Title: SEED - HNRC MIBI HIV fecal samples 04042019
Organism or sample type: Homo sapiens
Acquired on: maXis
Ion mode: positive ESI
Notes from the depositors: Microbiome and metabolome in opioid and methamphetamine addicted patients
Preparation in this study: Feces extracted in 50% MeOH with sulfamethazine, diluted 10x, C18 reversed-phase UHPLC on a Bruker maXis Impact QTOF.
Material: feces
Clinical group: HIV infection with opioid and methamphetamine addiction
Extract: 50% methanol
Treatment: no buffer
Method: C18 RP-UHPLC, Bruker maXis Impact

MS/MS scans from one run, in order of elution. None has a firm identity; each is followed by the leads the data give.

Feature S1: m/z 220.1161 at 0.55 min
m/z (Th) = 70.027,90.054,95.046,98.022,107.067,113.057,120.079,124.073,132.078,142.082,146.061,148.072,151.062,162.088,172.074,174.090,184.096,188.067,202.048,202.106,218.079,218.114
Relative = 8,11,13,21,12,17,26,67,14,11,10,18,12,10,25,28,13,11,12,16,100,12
The ion is C9H18NO5+. This scan alone may not settle the call.

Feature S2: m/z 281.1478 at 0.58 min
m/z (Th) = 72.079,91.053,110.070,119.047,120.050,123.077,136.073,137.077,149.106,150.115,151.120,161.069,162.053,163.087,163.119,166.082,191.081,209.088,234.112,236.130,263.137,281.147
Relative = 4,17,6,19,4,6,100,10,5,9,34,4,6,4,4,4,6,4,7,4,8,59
Tyrosyl-Valine, CC(C)C(NC(=O)C(N)Cc1ccc(O)cc1)C(=O)O or a close isomer (C14H20N2O4, [M+H]+). Class: Carboxylic acids and derivatives. This scan alone may not settle the call.
Peak assignments: m/z 91.053 C7H7+; m/z 119.047 C8H7O+; m/z 136.073 C8H10NO+; m/z 149.106 C9H13N2+; m/z 161.069 C9H9N2O+; m/z 162.053 C9H8NO2+; m/z 263.137 C14H19N2O3+ loss of H2O; m/z 281.147 precursor
Possible structures for C14H20N2O4 [M+H]+ (probability): Tyrosyl-Valine, CC(C)C(NC(=O)C(N)Cc1ccc(O)cc1)C(=O)O 0.91; other 0.09

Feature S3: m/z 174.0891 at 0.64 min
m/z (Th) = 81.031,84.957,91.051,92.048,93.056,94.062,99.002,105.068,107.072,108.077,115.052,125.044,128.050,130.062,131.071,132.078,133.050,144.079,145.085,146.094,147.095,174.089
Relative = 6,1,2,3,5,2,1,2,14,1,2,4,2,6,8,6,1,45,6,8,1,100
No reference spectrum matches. No formula scored well. Mass differences fit CO to 146.094, CH2O to 144.079, C2H2O to 132.078. By mass alone: 146.094 C10H12N+, 144.079 C10H10N+, 92.048 C6H6N+.

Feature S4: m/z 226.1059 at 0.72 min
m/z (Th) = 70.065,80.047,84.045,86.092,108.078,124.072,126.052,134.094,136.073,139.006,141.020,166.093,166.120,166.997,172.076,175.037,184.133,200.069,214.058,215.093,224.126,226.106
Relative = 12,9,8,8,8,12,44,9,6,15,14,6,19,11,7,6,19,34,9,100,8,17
The ion is C11H16NO4+. This scan alone may not settle the call. Some main peaks are unassigned, so the spectrum may be mixed.

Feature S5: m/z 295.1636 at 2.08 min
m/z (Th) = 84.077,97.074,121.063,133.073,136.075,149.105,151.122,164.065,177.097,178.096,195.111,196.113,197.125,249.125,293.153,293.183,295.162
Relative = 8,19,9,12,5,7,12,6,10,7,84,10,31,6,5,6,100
[M+H]+ of C15H22N2O4; probably H-Tyr-Leu-OH, CC(C)CC(NC(=O)C(N)Cc1ccc(O)cc1)C(=O)O or a near isomer. Class: Carboxylic acids and derivatives. This scan alone may not settle the call.
Peak assignments: m/z 97.074 C5H9N2+; m/z 121.063 C8H9O+; m/z 136.075 C8H10NO+; m/z 151.122 C9H15N2+; m/z 195.111 C10H15N2O2+; m/z 197.125 C10H17N2O2+ loss of C5H6O2; m/z 295.162 precursor
Possible structures for C15H22N2O4 [M+H]+ (probability): H-Tyr-Leu-OH, CC(C)CC(NC(=O)C(N)Cc1ccc(O)cc1)C(=O)O 0.33; H-Tyr-Ile-OH, CCC(C)C(NC(=O)C(N)Cc1ccc(O)cc1)C(=O)O 0.08; other 0.59

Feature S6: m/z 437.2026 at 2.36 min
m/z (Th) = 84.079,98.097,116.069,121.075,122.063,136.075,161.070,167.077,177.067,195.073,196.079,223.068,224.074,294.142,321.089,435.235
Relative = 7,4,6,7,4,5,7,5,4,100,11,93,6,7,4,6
Tentative composition C20H29N4O7+.
Peak assignments: m/z 84.079 C5H10N+; m/z 116.069 C5H10NO2+; m/z 121.075 C7H9N2+; m/z 161.070 C9H9N2O+; m/z 177.067 C14H9+; m/z 195.073 C9H11N2O3+; m/z 223.068 C10H11N2O4+; m/z 294.142 C14H20N3O4+

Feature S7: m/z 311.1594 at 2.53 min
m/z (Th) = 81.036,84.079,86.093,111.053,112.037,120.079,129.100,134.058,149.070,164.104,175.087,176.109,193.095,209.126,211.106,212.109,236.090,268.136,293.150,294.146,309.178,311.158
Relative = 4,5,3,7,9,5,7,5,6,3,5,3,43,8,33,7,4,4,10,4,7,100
Tentative composition C15H23N2O5+.
Peak assignments: m/z 84.079 C5H10N+; m/z 111.053 C5H7N2O+; m/z 112.037 C5H6NO2+; m/z 120.079 C8H10N+; m/z 129.100 C6H13N2O+; m/z 134.058 C8H8NO+; m/z 193.095 C10H13N2O2+; m/z 209.126 C11H17N2O2+; m/z 211.106 C10H15N2O3+; m/z 236.090 C12H14NO4+ loss of C3H9NO; m/z 311.158 precursor

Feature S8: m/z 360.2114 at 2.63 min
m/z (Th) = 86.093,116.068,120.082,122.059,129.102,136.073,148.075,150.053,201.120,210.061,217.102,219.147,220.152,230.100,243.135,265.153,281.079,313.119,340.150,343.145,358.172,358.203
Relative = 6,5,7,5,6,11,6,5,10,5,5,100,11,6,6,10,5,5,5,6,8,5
Tentative composition C16H30N3O6+.
Peak assignments: m/z 116.068 C5H10NO2+; m/z 122.059 C7H8NO+; m/z 136.073 C8H10NO+; m/z 148.075 C9H10NO+; m/z 150.053 C8H8NO2+; m/z 201.120 C9H17N2O3+; m/z 219.147 C13H19N2O+; m/z 230.100 C10H16NO5+; m/z 265.153 C14H21N2O3+ loss of C2H9NO3
Possible structures for C16H29N3O6 [M+H]+ (probability): CC(=O)NC(CO)C(=O)NC(CC(C)C)C(=O)NC(C(=O)O)C(C)C 0.16; Ile-Glu-Val, CCC(C)C(N)C(=O)NC(CCC(=O)O)C(=O)NC(C(=O)O)C(C)C 0.04; Leu-Glu-Val, CC(C)CC(N)C(=O)NC(CCC(=O)O)C(=O)NC(C(=O)O)C(C)C 0.03; Ile-Asp-Ile, CCC(C)C(N)C(=O)NC(CC(=O)O)C(=O)NC(C(=O)O)C(C)CC 0.03; other 0.74
